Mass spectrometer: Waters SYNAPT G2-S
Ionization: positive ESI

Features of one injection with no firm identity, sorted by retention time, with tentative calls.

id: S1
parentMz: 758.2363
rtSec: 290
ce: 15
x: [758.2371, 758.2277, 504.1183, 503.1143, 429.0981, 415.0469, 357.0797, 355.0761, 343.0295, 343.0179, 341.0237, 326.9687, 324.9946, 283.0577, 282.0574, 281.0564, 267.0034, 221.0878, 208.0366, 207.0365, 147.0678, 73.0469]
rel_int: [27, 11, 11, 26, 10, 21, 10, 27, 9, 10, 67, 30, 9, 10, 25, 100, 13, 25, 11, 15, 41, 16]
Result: Tentative formulas, best first: C29H44NO22+ (score 0.22, explains 96%).

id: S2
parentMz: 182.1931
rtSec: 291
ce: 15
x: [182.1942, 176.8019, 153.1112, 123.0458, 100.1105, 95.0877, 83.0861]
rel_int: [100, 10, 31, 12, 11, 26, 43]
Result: By mass alone: 83.0861 C6H11+.

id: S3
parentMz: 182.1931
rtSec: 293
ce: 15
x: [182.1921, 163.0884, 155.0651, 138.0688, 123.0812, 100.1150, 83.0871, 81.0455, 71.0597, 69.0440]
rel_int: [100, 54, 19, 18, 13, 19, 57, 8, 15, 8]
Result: Unknown.

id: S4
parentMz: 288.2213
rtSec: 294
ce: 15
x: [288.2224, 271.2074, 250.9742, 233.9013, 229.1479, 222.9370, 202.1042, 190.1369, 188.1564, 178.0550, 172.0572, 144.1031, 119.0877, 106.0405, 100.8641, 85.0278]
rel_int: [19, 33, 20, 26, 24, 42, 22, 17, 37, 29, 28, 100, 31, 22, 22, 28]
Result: Precursor loses C3H9N to 229.1479. By mass alone: 144.1031 C7H14NO2+.

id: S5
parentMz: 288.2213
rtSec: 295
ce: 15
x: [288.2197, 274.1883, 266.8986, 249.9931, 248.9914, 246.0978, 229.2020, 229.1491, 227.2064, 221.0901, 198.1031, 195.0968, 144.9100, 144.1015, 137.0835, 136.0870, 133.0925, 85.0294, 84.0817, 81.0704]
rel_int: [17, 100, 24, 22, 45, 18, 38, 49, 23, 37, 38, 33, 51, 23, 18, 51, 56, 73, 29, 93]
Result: Precursor loses C3H9N to 229.1491. By mass alone: 85.0294 C4H5O2+, 84.0817 C5H10N+, 81.0704 C6H9+.

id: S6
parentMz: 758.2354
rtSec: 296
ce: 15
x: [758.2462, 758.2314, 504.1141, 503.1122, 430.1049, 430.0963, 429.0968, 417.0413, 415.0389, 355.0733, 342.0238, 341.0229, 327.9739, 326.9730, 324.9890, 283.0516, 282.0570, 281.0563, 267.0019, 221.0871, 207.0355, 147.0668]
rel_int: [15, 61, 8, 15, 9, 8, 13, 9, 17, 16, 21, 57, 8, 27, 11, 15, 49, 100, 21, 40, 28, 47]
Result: No annotation.

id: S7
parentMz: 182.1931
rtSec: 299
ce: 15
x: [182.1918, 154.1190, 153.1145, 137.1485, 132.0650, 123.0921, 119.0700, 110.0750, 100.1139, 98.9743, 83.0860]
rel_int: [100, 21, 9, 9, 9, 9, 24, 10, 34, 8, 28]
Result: No annotation.

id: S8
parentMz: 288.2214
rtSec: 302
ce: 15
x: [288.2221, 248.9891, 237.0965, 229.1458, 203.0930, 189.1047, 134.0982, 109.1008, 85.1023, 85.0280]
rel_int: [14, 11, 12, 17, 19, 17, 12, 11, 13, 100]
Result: Precursor loses C3H9N to 229.1458. By mass alone: 85.1023 C6H13+.

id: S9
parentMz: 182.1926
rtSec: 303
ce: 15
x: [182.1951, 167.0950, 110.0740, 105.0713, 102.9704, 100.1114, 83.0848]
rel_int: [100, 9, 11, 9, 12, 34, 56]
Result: Unknown.

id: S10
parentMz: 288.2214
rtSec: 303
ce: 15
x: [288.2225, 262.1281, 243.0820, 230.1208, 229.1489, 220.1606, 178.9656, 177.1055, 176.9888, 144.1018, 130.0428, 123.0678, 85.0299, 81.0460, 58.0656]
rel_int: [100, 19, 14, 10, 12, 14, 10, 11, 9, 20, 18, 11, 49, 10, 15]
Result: Precursor loses C3H9N to 229.1489, C5H8 to 220.1606. By mass alone: 85.0299 C4H5O2+, 81.0460 C4H5N2+, 58.0656 C3H8N+.

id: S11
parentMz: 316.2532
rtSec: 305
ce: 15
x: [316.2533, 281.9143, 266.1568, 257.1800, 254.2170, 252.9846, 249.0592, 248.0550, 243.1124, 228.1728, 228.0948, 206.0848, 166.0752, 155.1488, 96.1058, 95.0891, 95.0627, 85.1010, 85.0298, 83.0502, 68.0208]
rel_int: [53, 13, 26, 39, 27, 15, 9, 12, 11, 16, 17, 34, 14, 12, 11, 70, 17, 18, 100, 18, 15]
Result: Precursor loses C3H9N to 257.1800. By mass alone: 85.1010 C6H13+, 85.0298 C4H5O2+.

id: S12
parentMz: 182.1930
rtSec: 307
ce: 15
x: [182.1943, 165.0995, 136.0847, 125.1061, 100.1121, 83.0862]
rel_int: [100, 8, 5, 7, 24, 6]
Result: By mass alone: 83.0862 C6H11+.

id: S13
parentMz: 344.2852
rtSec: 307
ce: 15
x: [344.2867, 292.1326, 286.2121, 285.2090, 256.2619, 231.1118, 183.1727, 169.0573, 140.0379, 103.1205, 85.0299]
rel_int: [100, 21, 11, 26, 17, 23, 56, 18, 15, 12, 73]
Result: Precursor loses C3H9N to 285.2090. By mass alone: 85.0299 C4H5O2+.

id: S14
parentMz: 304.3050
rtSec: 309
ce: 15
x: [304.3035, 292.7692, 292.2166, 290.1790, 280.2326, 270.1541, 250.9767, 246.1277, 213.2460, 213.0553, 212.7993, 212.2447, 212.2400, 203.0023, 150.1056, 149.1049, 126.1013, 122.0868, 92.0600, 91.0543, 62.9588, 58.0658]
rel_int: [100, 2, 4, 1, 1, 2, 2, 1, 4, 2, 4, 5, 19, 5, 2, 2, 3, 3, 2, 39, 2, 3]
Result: By mass alone: 91.0543 C7H7+, 58.0658 C3H8N+.

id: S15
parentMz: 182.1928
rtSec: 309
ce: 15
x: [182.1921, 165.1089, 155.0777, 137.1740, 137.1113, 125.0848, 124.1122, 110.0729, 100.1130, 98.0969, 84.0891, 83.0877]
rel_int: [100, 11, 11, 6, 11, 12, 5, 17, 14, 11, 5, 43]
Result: By mass alone: 100.1130 C6H14N+, 98.0969 C6H12N+.

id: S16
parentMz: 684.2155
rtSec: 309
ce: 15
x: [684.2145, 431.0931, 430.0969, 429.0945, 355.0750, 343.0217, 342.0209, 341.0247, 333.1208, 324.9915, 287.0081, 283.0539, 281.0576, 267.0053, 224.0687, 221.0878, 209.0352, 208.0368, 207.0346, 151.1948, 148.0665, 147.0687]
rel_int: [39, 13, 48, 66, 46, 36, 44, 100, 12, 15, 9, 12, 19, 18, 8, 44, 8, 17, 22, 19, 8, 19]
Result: No annotation.

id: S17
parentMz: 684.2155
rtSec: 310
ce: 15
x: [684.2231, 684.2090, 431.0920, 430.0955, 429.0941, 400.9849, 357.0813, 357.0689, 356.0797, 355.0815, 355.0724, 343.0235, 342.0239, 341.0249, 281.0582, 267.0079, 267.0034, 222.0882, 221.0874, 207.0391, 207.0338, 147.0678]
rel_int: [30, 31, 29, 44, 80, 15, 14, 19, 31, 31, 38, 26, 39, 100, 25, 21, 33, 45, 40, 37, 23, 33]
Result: Tentative formulas, best first: C41H35NO7P+ (score 0.24, explains 100%).

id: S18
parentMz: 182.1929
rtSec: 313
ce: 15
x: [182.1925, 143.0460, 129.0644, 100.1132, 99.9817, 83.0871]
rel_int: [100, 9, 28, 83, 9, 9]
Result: By mass alone: 100.1132 C6H14N+, 83.0871 C6H11+.

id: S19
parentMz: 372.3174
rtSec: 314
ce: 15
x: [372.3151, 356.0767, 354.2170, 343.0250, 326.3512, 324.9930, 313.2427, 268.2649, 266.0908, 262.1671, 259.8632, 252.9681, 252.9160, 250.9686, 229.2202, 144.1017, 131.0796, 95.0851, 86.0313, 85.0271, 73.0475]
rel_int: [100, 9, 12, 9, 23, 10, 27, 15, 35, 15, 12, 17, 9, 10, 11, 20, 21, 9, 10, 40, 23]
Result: Precursor loses C3H9N to 313.2427. By mass alone: 131.0796 C5H11N2O2+.

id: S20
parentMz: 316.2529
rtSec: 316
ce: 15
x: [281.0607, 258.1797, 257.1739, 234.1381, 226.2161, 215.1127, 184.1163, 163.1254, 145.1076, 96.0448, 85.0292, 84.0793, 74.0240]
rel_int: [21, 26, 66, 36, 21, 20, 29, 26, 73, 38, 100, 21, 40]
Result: By mass alone: 85.0292 C4H5O2+, 84.0793 C5H10N+, 74.0240 C2H4NO2+.

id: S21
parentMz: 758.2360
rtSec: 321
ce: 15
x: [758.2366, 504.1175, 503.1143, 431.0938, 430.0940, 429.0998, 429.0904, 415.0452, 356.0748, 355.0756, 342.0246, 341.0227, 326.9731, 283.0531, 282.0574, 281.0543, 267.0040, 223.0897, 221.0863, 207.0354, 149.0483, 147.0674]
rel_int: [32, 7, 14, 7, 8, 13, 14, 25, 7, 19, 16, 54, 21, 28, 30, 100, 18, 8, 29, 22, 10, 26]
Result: Tentative formulas, best first: C40H41NO12P+ (score 0.26, explains 100%).

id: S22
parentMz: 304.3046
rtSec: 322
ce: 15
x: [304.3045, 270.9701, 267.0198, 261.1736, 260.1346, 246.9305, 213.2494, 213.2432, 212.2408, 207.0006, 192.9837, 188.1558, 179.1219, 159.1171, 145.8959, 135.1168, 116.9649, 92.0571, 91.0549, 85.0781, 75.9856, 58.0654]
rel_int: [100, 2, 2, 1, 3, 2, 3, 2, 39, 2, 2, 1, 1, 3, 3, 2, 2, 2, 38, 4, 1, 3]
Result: By mass alone: 58.0654 C3H8N+.
